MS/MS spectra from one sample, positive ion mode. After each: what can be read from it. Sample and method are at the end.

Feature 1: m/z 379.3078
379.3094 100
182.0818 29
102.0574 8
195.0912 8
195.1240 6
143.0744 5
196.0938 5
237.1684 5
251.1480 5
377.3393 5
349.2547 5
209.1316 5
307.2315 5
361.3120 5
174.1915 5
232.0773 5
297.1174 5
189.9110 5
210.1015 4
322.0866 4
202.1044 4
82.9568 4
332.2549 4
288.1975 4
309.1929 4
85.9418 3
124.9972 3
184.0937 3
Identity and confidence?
Tentative composition C24H40N2Na+. This scan alone may not settle the call. It comes off at 7.9 min.

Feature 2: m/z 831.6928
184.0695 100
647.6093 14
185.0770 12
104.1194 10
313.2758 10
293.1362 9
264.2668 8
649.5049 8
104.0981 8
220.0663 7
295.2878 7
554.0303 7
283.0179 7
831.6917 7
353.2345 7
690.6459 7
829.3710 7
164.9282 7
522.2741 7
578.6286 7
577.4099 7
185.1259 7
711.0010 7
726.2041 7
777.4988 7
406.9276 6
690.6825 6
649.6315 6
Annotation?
Tentative composition C47H96N2O7P+. It comes off at 6.8 min.

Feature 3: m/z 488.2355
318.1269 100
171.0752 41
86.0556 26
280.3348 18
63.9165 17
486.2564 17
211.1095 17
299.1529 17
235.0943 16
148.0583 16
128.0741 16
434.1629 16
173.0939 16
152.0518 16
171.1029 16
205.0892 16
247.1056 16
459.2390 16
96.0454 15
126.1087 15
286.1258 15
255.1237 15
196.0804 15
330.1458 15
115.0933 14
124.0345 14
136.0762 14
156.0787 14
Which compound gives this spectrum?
Small ions: 136.0762 C8H10NO+, 96.0454 C5H6NO+. No confident formula. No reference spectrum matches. It comes off at 2.8 min.

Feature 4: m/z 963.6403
482.3207 100
341.3029 31 C21H41O3+
483.3249 30
464.3109 23
342.3073 11
421.2656 7
216.0679 7
363.1854 6
343.3082 6
484.3204 5
465.3148 5
485.3594 5
198.0536 5
504.3007 4
496.3363 4
809.5106 4
115.0743 3
310.3013 3
480.2987 3
619.5071 3
260.1879 3
350.1511 3
674.3645 3
133.1014 3
422.2744 3
913.9531 3
725.5607 3
526.3145 3
What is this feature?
Tentative composition C46H97N2O14P2+. This scan alone may not settle the call. (p = 0.71). It comes off at 7.4 min.

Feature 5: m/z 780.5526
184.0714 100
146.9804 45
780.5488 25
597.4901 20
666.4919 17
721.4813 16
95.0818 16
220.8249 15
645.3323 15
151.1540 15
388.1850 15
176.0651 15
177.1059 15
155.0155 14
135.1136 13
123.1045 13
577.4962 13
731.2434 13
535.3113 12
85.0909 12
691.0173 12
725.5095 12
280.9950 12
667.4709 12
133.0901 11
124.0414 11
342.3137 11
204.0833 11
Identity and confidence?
Likely the lipid PC 36:5 (C44H78NO8P, [M+H]+). It comes off at 7.6 min.

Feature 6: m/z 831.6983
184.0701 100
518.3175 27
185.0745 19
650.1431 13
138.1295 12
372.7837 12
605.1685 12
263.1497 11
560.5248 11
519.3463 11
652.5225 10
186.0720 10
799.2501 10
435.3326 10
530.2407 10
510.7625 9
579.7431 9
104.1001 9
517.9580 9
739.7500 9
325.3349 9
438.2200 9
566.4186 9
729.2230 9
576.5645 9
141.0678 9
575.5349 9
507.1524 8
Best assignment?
Composition C47H96N2O7P+; not identified further. This scan alone may not settle the call. It comes off at 6.7 min.

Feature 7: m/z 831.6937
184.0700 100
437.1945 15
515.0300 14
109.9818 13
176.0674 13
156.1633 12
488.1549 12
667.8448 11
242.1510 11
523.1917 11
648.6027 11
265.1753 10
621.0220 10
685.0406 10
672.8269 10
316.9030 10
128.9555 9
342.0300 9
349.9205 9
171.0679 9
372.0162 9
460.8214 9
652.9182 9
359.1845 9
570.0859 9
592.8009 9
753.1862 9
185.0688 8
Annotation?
Tentative composition C47H96N2O7P+. It comes off at 6.3 min.

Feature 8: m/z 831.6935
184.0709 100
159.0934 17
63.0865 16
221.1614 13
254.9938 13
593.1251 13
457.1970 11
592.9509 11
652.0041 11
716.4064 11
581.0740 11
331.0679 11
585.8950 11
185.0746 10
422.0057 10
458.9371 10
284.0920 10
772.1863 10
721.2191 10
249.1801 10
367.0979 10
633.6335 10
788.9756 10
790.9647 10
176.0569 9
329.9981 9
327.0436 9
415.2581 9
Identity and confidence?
A weak lead: SM 42:0;O4, C47H97N2O8P, [M+H-H2O]+. It comes off at 6.3 min.

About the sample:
Study organism: Homo sapiens
Mass spectrometer: maXis
Preparation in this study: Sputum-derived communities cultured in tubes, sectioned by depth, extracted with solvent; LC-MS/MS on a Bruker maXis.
Sample: treatment: tobramycin; material: sputum culture section
Data set: 3D WinCF Tubes
